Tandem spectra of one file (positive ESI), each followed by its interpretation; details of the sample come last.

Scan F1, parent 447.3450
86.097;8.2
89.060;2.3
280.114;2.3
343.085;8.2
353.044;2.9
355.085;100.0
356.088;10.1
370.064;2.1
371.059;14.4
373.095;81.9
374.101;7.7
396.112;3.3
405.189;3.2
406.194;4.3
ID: Ion formula probably C28H47O4+. A better scan would help confirm this. Much of the strong signal is not assigned to this ion. RT 227 s.

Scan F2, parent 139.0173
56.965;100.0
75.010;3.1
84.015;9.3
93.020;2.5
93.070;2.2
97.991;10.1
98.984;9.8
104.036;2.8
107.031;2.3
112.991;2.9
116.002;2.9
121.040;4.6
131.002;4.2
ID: Reads as calcium adduct ion (CaC4H7N2O+). RT 229 s.

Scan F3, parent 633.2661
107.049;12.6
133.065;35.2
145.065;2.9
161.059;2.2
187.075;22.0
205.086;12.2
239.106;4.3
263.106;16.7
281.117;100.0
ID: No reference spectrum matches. Tentative formulas, best first: C36H41O10+ 0.50. If right, neutral C36H40O10, [M+H]+. Under C36H41O10+: assigned ions: 281.117 C18H17O3+, 263.106 C18H15O2+, 187.075 C12H11O2+, 133.065 C9H9O+. RT 227 s.

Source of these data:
Organism: Mandrillus sphinx
Instrument: Q Exactive
Study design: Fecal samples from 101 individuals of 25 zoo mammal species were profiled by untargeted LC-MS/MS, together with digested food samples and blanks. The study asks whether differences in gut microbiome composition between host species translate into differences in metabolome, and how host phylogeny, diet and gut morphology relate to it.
Method: LC-MS/MS, Q Exactive, DDA
Extract: 50% methanol
Material: feces
Title: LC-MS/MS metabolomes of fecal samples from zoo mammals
